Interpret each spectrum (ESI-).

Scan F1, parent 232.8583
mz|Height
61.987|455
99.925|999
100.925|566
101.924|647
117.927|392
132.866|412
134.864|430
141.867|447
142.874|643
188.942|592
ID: Reads as inorganic or metal-containing ion. The spectrum may be mixed. RT 1.5 min. CE 40.

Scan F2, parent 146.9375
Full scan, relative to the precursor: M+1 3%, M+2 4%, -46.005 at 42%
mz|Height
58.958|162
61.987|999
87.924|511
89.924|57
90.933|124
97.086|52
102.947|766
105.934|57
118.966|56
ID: Reads as inorganic or metal-containing ion. RT 1.5 min. CE 40.

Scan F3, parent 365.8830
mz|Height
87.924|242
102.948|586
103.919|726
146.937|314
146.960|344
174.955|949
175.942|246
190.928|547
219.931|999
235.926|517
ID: Reads as inorganic or metal-containing ion. The spectrum may be mixed. RT 1.5 min. CE 40.

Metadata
Organism: Edwardsiella tarda
Acquired on: Agilent 6470A
Material: Bacterial cells
Strain: ATCC 15947
Time: 5 h
Medium: M9 minimal medium
Treatment: exogenous L-arginine
Sample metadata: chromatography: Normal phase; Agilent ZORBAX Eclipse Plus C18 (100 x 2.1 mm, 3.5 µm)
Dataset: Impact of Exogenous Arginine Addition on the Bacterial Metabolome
